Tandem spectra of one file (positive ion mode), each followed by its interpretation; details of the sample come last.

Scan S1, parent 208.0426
84.9597|91 / 89.0055|3 / 102.9701|15 / 120.0443|70 (C7H6NO+ (C3H4OS lost)) / 120.9806|5 / 121.0282|2 / 125.9861|14 / 137.0056|3 / 143.9967|29 / 149.0599|3 / 150.0370|2 / 162.0071|3 / 178.0319|66 (C9H8NOS+ (CH2O lost)) / 190.0320|19 (C10H8NOS+ (H2O lost)) / 208.0424|100 (C10H10NO2S+ precursor)
Interpretation: Likely formula C10H9NO2S ([M+H]+, ion C10H10NO2S+). Confidence 0.86. RT 3.2 min.
Structure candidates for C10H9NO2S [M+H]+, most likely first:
  2-(2-hydroxyphenyl)-4,5-dihydro-1,3-thiazole-4-carbaldehyde, O=CC1CSC(c2ccccc2O)=N1, p=6%
  2-[5-(hydroxymethyl)-1,3-thiazol-2-yl]phenol, OCc1cnc(-c2ccccc2O)s1, p=6%
  not listed, p=88%

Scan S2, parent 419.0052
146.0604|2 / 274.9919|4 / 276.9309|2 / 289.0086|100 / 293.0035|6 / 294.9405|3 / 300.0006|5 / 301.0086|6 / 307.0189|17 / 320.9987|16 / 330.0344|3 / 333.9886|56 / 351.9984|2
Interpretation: Reads as iron adduct ion (FeC17H15O9+). Confidence 0.53. RT 3.2 min.

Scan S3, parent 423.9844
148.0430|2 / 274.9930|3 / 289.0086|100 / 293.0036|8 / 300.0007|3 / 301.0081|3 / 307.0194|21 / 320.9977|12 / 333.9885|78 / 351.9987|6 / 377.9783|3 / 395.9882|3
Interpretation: Candidate ion formulas, none certain: C17H15BrNO5S+ (88% of fragment height). RT 3.2 min.

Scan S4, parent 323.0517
90.0371|2 / 100.0214|19 (C4H6NS+) / 102.0371|34 (C4H8NS+) / 102.0548|7 (C4H8NO2+) / 114.0371|3 / 120.0442|4 (C7H6NO+) / 126.0370|10 (C6H8NS+) / 128.9825|5 (C5H5S2+) / 146.0268|28 (C5H8NO2S+ from *C1SCC(C(=O)O)N1C) / 160.0248|2 / 178.0319|56 (C9H8NOS+ from *c1csc(-c2ccccc2O)n1) / 190.0318|26 (C10H8NOS+) / 191.0397|2 / 192.0475|3 / 219.0586|100 (C11H11N2OS+) / 222.0039|13 (C10H8NOS2+) / 233.0741|4 / 245.0738|3 / 277.0457|3 / 279.0614|30 (C13H15N2OS2+ (CO2 lost)) / 323.0514|44 (C14H15N2O3S2+ precursor)
Interpretation: [M+H]+ of C14H14N2O3S2, probably CN1C(C(=O)O)CSC1c1csc(-c2ccccc2O)n1. Likely class: Carboxylic acids and derivatives. Confidence 0.72. RT 3.2 min.
Structure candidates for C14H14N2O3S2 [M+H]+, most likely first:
  CN1C(C(=O)O)CSC1c1csc(-c2ccccc2O)n1, p=72%
  not listed, p=28%

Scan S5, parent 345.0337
109.0760|9 (C6H9N2+) / 126.0371|19 (C6H8NS+) / 204.0476|39 (C11H10NOS+) / 243.9859|93 (C10H7NNaOS2+) / 245.0740|100 (C13H13N2OS+ (CHNaO2S lost)) / 267.0558|90 (C13H12N2NaOS+ (CH2O2S lost)) / 301.0432|8 (C13H14N2NaOS2+ (CO2 lost)) / 345.0336|64 (C14H14N2NaO3S2+ precursor)
Interpretation: Likely formula C14H14N2O3S2 ([M+Na]+, ion C14H14N2NaO3S2+). Confidence 0.83. RT 3.2 min.
Structure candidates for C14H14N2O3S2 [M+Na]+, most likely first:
  CN1C(C(=O)O)CSC1c1csc(-c2ccccc2O)n1, p=42%
  not listed, p=58%

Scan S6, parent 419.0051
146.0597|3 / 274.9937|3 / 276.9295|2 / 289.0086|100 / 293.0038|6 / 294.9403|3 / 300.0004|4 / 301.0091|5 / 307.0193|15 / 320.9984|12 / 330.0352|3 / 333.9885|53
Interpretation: Reads as iron adduct ion (FeC17H15O9+). Confidence 0.53. RT 3.3 min.

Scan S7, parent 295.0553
100.0214|100 (C4H6NS+) / 102.0371|18 (C4H8NS+) / 120.0442|4 (C7H6NO+) / 130.0321|11 (C5H8NOS+) / 137.0054|3 / 141.0479|3 / 142.0320|48 (C6H8NOS+) / 158.0090|7 (C6H8NS2+) / 174.0037|3 / 174.0787|3 / 176.0195|5 (C6H10NOS2+) / 178.0318|28 (C9H8NOS+) / 189.1022|11 (C11H13N2O+) / 190.0316|4 / 194.0267|8 (C9H8NO2S+) / 196.0429|3 / 217.0973|3 / 219.0587|15 (C11H11N2OS+ (C2H4OS lost)) / 219.9886|3 / 220.0667|8 / 231.1131|3 / 236.0196|5 (C11H10NOS2+ (C2H5NO lost)) / 249.1232|6 / 277.0456|9 (C13H13N2OS2+ (H2O lost)) / 295.0574|8 (C13H15N2O2S2+ precursor)
Interpretation: Likely formula C13H14N2O2S2 ([M+H]+, ion C13H15N2O2S2+). Confidence 0.86. RT 3.3 min.

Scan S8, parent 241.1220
129.0698|18 (C10H9+) / 137.0058|6 / 138.0089|8 / 141.0705|5 (C11H9+) / 143.0855|9 (C11H11+ (C5H6O2 lost)) / 153.0702|6 (C12H9+ (C4H8O2 lost)) / 155.0853|5 (C12H11+ (C4H6O2 lost)) / 157.0644|5 (C11H9O+ (C5H8O lost)) / 165.0699|9 (C13H9+ (C3H8O2 lost)) / 166.0778|7 / 167.0855|27 (C13H11+ (C3H6O2 lost)) / 169.1007|5 (C13H13+ (C3H4O2 lost)) / 171.1165|17 (C13H15+ (C3H2O2 lost)) / 179.0853|8 (C14H11+ (C2H6O2 lost)) / 181.1009|100 (C14H13+ (C2H4O2 lost)) / 183.0802|8 (C13H11O+ (C3H6O lost)) / 186.1710|5 / 195.1166|50 (C15H15+ (CH2O2 lost)) / 199.1115|21 (C14H15O+ (C2H2O lost)) / 205.1007|21 (C16H13+ (2 H2O lost)) / 210.0584|5 / 213.1274|22 (C15H17O+ (CO lost)) / 218.8863|5 / 223.1115|27 (C16H15O+ (H2O lost)) / 223.1320|5 / 241.1217|23 (C16H17O2+ precursor)
Interpretation: Composition C16H17O2+; not identified further. A better scan would help confirm this. Confidence 0.98. RT 3.3 min.

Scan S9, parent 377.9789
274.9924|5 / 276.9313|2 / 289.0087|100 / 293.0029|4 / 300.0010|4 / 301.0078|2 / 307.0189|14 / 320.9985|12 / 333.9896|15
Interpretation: Losses from the precursor: CO2 to 333.9896. Candidate ion formulas, none certain: C16H13BrNO3S+ (72% of fragment height). RT 3.3 min.

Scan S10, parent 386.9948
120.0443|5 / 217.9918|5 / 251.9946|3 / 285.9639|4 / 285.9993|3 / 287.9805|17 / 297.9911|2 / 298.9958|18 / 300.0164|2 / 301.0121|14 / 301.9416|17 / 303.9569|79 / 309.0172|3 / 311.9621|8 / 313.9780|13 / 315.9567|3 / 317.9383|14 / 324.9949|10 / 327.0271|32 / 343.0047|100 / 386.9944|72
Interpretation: Losses from the precursor: CO2 to 343.0047. Candidate ion formulas, none certain: C13H11N2O8S2+ (97% of fragment height). If right, neutral C13H10N2O8S2, [M+H]+. Under C13H11N2O8S2+: peaks explained: 343.0047 C12H11N2O6S2+, 327.0271 C12H11N2O7S+, 324.9949 C12H9N2O5S2+, 313.9780 C11H8NO6S2+, 311.9621 C11H6NO6S2+, 303.9569 C9H6NO7S2+, 301.0121 C10H9N2O7S+, 298.9958 C10H7N2O7S+, 287.9805 C9H6NO8S+, 120.0443 C7H6NO+. RT 3.3 min.

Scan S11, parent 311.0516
112.0213|2 / 114.0371|7 (C5H8NS+) / 120.0443|2 / 130.0320|3 / 154.0321|7 (C7H8NOS+) / 158.0270|21 (C6H8NO2S+) / 161.0710|4 (C9H9N2O+) / 173.0709|6 (C10H9N2O+) / 174.0593|8 / 190.0319|100 (C10H8NOS+) / 192.0146|2 / 205.0428|2 / 277.0644|5 (C13H13N2O3S+ (H2S lost)) / 311.0514|54 (C13H15N2O3S2+ precursor)
Interpretation: [M+H]+ of C13H14N2O3S2, probably O=C(O)C1CSC(C2CSC(c3ccccc3O)=N2)N1. Likely class: Carboxylic acids and derivatives. Confidence 0.76. RT 3.3 min.
Structure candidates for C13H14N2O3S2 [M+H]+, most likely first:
  O=C(O)C1CSC(C2CSC(c3ccccc3O)=N2)N1, p=76%
  not listed, p=24%

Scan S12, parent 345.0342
109.0759|9 (C6H9N2+) / 121.0285|5 (C7H5O2+) / 126.0370|19 (C6H8NS+) / 146.0272|8 (C5H8NO2S+) / 172.0427|2 / 176.0705|4 (C10H10NO2+) / 189.0694|10 / 191.0636|8 (C10H11N2S+) / 204.0475|39 (C11H10NOS+) / 208.0245|2 / 243.9859|82 (C10H7NNaOS2+) / 245.0740|100 (C13H13N2OS+ (CHNaO2S lost)) / 267.0558|88 (C13H12N2NaOS+ (CH2O2S lost)) / 299.1247|2 / 301.0430|8 (C13H14N2NaOS2+ (CO2 lost)) / 311.0891|5 / 345.0339|74 (C14H14N2NaO3S2+ precursor)
Interpretation: Likely formula C14H14N2O3S2 ([M+Na]+, ion C14H14N2NaO3S2+). Confidence 0.82. RT 3.3 min.
Structure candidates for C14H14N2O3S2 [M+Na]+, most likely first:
  CN1C(C(=O)O)CSC1c1csc(-c2ccccc2O)n1, p=42%
  not listed, p=58%

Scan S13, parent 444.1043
100.0231|2 / 128.9843|2 / 134.0618|5 / 137.0073|7 / 146.0602|3 / 190.0316|4 / 208.0425|9 (C10H10NO2S+) / 219.0586|58 (C11H11N2OS+) / 350.0954|13 (C19H16N3O2S+ (C2H6O2S lost)) / 374.0947|3 / 408.0827|11 (C21H18N3O2S2+ (2 H2O lost)) / 426.0936|100 (C21H20N3O3S2+ (H2O lost)) / 444.1038|27 (C21H22N3O4S2+ precursor)
Interpretation: Likely formula C21H21N3O4S2 ([M+H]+, ion C21H22N3O4S2+). A better scan would help confirm this. Confidence 0.89. RT 3.4 min.

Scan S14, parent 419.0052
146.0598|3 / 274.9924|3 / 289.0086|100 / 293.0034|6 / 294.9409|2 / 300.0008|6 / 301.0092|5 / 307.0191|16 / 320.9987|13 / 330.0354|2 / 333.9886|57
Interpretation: Reads as iron adduct ion (FeC17H15O9+). Confidence 0.53. RT 3.4 min.

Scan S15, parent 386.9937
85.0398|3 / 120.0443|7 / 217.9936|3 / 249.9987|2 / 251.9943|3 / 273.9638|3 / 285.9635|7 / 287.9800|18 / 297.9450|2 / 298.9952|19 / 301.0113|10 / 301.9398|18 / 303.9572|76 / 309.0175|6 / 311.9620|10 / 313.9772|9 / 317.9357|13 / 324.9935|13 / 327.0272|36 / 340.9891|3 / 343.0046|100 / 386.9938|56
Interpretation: Losses from the precursor: CO2 to 343.0046, C2H5NO2 to 311.9620. Candidate ion formulas, none certain: C13H11N2O8S2+ (92% of fragment height). RT 3.4 min.

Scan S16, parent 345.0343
121.0280|8 (C7H5O2+) / 126.0371|20 (C6H8NS+) / 127.1127|4 / 134.0270|5 (C4H8NO2S+) / 146.0268|7 (C5H8NO2S+) / 148.0215|13 (C8H6NS+) / 172.0425|5 (C7H10NO2S+) / 174.0386|6 / 174.0547|6 (C10H8NO2+) / 176.0704|8 (C10H10NO2+) / 189.0687|22 / 191.0648|16 / 204.0480|46 (C11H10NOS+) / 208.0248|6 (C10H10NS2+) / 210.0371|4 / 243.9854|78 (C10H7NNaOS2+) / 245.0503|5 / 245.0741|100 (C13H13N2OS+ (CHNaO2S lost)) / 267.0560|91 (C13H12N2NaOS+ (CH2O2S lost)) / 301.0429|8 (C13H14N2NaOS2+ (CO2 lost)) / 309.0887|4 / 311.0882|6 / 345.0342|60 (C14H14N2NaO3S2+ precursor)
Interpretation: Likely formula C14H14N2O3S2 ([M+Na]+, ion C14H14N2NaO3S2+). Confidence 0.80. RT 3.4 min.
Structure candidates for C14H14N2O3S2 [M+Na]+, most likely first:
  CN1C(C(=O)O)CSC1c1csc(-c2ccccc2O)n1, p=42%
  not listed, p=58%

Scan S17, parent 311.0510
112.0214|6 (C5H6NS+) / 114.0371|5 (C5H8NS+) / 120.0442|3 / 130.0320|2 / 154.0320|6 (C7H8NOS+) / 158.0269|24 (C6H8NO2S+) / 173.0708|6 (C10H9N2O+) / 190.0319|100 (C10H8NOS+) / 192.0145|3 / 277.0637|4 (C13H13N2O3S+ (H2S lost)) / 311.0511|53 (C13H15N2O3S2+ precursor)
Interpretation: [M+H]+ of C13H14N2O3S2, probably O=C(O)C1CSC(C2CSC(c3ccccc3O)=N2)N1. Likely class: Carboxylic acids and derivatives. Confidence 0.76. RT 3.5 min.
Structure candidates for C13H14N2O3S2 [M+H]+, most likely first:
  O=C(O)C1CSC(C2CSC(c3ccccc3O)=N2)N1, p=76%
  not listed, p=24%

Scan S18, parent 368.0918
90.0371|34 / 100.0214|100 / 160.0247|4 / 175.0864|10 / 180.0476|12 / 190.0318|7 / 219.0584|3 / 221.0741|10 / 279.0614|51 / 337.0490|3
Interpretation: Candidate ion formulas, none certain: C15H18N3O6S+ (100% of fragment height). RT 3.5 min.

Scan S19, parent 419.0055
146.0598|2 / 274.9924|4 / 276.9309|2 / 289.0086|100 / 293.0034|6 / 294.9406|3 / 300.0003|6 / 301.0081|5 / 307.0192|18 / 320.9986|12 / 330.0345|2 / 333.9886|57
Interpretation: Reads as iron adduct ion (FeC17H15O9+). Confidence 0.53. RT 3.5 min.

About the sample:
Organism: Pseudomonas
MS platform: Q Exactive
Preparation in this study: Crude Pseudomonas extract fractionated by SPE (20-100%) and numbered chromatographic fractions; LC-MS/MS on a Q Exactive.
Fraction: 5
Dataset: Fractions Pseudomonas
